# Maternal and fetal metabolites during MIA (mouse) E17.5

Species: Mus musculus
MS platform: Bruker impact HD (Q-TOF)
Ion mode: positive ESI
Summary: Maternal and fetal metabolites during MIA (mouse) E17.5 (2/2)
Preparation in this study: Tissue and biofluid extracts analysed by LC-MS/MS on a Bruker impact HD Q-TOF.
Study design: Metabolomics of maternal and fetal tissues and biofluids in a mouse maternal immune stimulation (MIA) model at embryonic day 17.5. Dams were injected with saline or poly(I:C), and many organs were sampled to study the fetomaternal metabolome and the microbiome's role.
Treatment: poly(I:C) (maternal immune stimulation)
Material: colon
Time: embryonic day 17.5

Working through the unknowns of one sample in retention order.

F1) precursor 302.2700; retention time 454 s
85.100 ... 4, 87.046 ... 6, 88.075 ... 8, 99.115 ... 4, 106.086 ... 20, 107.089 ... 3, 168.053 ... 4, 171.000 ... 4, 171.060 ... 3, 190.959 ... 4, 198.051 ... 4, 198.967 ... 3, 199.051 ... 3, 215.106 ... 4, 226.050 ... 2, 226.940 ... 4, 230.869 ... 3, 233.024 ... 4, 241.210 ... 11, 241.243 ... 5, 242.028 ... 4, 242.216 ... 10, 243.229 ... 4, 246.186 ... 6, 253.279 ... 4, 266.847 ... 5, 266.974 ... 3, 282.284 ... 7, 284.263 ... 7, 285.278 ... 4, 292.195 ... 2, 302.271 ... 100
Ion formula probably C17H36NO3+.

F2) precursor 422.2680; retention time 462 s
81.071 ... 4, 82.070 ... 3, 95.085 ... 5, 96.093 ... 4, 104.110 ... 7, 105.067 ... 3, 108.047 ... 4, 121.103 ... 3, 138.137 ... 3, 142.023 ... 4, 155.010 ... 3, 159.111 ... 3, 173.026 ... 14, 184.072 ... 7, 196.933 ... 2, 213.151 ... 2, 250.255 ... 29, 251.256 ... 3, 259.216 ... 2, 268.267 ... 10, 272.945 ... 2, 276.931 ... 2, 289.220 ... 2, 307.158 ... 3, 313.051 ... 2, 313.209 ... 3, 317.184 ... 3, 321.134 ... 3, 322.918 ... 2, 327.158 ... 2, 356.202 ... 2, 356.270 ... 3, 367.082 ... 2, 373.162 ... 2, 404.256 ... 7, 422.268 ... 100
Ion formula probably C20H41NO6P+.

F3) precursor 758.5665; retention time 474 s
86.083 ... 1, 86.099 ... 2, 125.001 ... 1, 175.159 ... 1, 184.074 ... 100 = C5H15NO4P+, 185.013 ... 2, 185.081 ... 5 = C9H13O4+, 342.087 ... 2, 395.146 ... 1, 478.290 ... 2, 478.325 ... 1, 503.191 ... 1, 520.340 ... 1, 544.191 ... 1, 580.980 ... 1, 758.569 ... 43 = C42H81NO8P+ (precursor)
Tentatively the lipid PC 34:2 (C42H80NO8P, [M+H]+).

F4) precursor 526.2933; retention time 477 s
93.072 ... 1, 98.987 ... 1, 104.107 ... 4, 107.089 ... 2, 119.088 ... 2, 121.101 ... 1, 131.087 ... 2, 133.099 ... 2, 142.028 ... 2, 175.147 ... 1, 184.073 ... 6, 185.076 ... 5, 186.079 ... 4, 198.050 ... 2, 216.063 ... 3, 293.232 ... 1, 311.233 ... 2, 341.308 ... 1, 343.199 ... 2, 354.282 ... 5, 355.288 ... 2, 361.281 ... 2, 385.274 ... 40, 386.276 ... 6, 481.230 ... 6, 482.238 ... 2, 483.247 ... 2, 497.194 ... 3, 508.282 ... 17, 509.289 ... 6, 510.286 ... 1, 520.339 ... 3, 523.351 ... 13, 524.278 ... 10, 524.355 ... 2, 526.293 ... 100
The ion is C27H45NO7P+.

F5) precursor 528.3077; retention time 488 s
79.053 ... 3, 81.070 ... 4 = C6H9+, 93.070 ... 4 = C7H9+, 96.088 ... 2, 98.985 ... 3 = H4O4P+, 106.053 ... 3, 121.100 ... 3, 147.118 ... 3 = C11H15+, 149.971 ... 3, 162.021 ... 3, 173.021 ... 5 = C3H10O6P+, 174.138 ... 2, 184.078 ... 3, 195.005 ... 4 = C5H8O6P+, 201.072 ... 2, 247.804 ... 3, 337.274 ... 6 = C21H37O3+, 340.288 ... 3, 341.307 ... 7 = C21H41O3+, 350.880 ... 2, 356.302 ... 4, 387.248 ... 3, 387.292 ... 31, 388.292 ... 6, 449.127 ... 3, 449.196 ... 5, 467.196 ... 3, 488.759 ... 3, 492.247 ... 3, 498.277 ... 3, 510.294 ... 18, 511.297 ... 4, 526.299 ... 2, 526.381 ... 4, 526.625 ... 2, 528.308 ... 100 = C27H47NO7P+ (precursor)
Ion formula probably C27H47NO7P+. This scan alone may not settle the call.

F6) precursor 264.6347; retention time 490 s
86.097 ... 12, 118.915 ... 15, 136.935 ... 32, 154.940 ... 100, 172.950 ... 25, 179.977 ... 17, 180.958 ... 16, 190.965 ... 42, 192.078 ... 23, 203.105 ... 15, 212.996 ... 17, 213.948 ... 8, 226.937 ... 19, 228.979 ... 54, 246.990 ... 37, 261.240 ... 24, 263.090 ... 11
Likely inorganic or metal-containing ion.

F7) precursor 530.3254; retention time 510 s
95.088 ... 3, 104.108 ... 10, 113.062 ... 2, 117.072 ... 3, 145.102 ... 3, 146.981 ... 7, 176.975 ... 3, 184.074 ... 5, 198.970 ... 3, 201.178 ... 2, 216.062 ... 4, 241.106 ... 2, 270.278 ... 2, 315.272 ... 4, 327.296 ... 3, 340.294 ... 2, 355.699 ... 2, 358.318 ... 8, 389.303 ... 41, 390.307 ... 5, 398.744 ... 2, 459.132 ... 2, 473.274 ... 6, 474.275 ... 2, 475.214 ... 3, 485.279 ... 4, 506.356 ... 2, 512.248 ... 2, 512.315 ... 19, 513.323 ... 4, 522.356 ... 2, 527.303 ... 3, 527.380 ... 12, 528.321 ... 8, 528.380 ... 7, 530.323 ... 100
Ion formula probably C27H49NO7P+.

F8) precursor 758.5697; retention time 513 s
125.001 ... 3, 184.074 ... 100 = C5H15NO4P+, 185.077 ... 5, 464.315 ... 2, 758.571 ... 25 = C42H81NO8P+ (precursor)
Tentatively the lipid PC 34:2 (C42H80NO8P, [M+H]+).

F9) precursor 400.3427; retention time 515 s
81.070 ... 1, 85.029 ... 27 = C4H5O2+, 85.102 ... 1 = C6H13+, 86.032 ... 1, 97.102 ... 1, 144.104 ... 3, 165.028 ... 1, 195.069 ... 1, 231.944 ... 1, 239.235 ... 2, 264.268 ... 1, 299.160 ... 1, 319.195 ... 1, 322.218 ... 1, 337.207 ... 1, 338.221 ... 1, 339.217 ... 1, 341.272 ... 5, 342.273 ... 1, 355.191 ... 1, 397.949 ... 1, 398.766 ... 1, 400.343 ... 100 = C23H46NO4+ (precursor)
The ion is C23H46NO4+. Likely class: Fatty Acyls. This scan alone may not settle the call.

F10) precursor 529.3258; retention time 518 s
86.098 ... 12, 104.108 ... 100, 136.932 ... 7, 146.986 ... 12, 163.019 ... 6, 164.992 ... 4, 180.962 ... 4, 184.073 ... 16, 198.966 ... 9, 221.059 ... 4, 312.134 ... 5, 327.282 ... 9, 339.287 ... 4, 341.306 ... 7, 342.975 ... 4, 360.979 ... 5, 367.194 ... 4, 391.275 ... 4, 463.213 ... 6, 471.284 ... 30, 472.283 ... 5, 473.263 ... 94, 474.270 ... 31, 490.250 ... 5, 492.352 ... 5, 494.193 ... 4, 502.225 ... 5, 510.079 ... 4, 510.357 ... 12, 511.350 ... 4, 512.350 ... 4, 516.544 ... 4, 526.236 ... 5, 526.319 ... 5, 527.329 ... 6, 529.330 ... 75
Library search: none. Tentative formulas, best first: C28H46N2NaO6+ 0.14. Precursor loses C4H8 to 473.263. Low-mass fragments fit 104.108 C5H14NO+.

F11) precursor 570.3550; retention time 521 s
86.095 ... 3, 104.108 ... 35 = C5H14NO+, 105.108 ... 2, 125.000 ... 5, 133.088 ... 2, 146.982 ... 9 = C2H5NaO4P+, 148.010 ... 2, 162.946 ... 3, 184.070 ... 7, 184.110 ... 3, 185.085 ... 3, 294.240 ... 3, 301.138 ... 5, 314.073 ... 2, 343.651 ... 2, 365.237 ... 3, 365.314 ... 4, 366.317 ... 2, 466.260 ... 2, 467.269 ... 3, 468.230 ... 3, 501.223 ... 3, 511.280 ... 69 = C25H45NaO7P+ (loss of C3H9N), 512.284 ... 18, 514.691 ... 2, 523.242 ... 4, 530.333 ... 3, 530.369 ... 4, 531.424 ... 3, 542.770 ... 2, 548.537 ... 2, 567.281 ... 2, 567.349 ... 16, 567.845 ... 13, 568.347 ... 3, 570.355 ... 100 = C28H54NNaO7P+ (precursor)
Likely formula C28H54NO7P ([M+Na]+, ion C28H54NNaO7P+). Likely class: Glycerophospholipids.

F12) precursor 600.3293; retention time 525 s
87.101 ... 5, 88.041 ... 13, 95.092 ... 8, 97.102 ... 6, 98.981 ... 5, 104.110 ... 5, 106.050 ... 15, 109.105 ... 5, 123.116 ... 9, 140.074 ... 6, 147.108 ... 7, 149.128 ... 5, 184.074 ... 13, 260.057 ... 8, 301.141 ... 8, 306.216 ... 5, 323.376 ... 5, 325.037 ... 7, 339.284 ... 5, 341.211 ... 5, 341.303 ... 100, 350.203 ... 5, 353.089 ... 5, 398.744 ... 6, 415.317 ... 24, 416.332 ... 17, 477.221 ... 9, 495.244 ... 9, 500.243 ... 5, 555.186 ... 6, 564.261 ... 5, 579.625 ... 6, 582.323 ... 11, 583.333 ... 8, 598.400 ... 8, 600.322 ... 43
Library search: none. No formula scored well. Low-mass fragments fit 106.050 C3H8NO3+, 97.102 C7H13+.

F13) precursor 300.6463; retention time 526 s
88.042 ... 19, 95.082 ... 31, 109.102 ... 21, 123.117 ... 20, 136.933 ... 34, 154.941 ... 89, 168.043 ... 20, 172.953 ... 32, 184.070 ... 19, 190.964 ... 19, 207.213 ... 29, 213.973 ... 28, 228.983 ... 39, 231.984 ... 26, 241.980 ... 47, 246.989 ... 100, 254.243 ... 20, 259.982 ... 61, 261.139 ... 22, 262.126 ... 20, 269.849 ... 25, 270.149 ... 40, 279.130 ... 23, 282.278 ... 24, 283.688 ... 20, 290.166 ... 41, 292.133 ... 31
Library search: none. No formula scored well.

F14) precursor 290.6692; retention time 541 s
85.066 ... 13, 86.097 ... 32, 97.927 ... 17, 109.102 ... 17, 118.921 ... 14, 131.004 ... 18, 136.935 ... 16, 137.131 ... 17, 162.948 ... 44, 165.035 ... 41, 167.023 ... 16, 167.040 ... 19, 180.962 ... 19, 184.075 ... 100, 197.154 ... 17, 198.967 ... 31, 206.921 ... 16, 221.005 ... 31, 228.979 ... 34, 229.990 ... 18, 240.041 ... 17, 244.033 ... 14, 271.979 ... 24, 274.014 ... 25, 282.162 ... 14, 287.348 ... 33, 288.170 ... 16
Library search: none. No formula scored well. Low-mass fragments fit 86.097 C5H12N+.

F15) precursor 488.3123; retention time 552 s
118.096 ... 4, 136.936 ... 5, 140.071 ... 18 = C7H10NO2+, 145.997 ... 3, 156.968 ... 4, 169.027 ... 11, 171.101 ... 5, 176.994 ... 16 = C3H7NaO5P+, 184.076 ... 4, 195.004 ... 4 = C3H9NaO6P+, 198.890 ... 4, 199.137 ... 3, 228.968 ... 3, 240.093 ... 3, 294.318 ... 9, 312.674 ... 4, 313.270 ... 7, 348.307 ... 4, 350.170 ... 4, 358.676 ... 3, 364.916 ... 3, 372.097 ... 3, 411.771 ... 4, 427.260 ... 5 = C21H41NaO5P+ (loss of C2H7NO), 445.272 ... 50 = C21H43NaO6P+ (loss of C2H5N), 446.270 ... 11, 447.285 ... 3 = C21H45NaO6P+ (loss of C2H3N), 461.192 ... 4, 462.248 ... 4, 465.275 ... 5, 479.233 ... 7, 485.306 ... 5, 485.803 ... 4, 486.304 ... 5, 486.412 ... 7, 488.312 ... 100 = C23H48NNaO6P+ (precursor)
Tentatively the lipid LPE O-18:1 (C23H48NO6P, [M+Na]+).

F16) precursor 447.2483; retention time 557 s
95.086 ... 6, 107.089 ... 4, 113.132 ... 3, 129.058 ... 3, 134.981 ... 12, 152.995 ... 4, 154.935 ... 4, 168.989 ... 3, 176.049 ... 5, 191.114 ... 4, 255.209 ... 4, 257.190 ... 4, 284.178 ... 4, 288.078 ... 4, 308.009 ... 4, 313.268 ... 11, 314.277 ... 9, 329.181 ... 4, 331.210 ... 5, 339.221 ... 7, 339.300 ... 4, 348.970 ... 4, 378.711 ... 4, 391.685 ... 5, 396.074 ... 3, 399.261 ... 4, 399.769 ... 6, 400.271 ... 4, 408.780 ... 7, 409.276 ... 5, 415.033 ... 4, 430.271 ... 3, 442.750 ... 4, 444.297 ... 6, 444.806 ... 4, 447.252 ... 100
Ion formula probably C20H41NaO7P+. Another ion of the same compound would help confirm this.
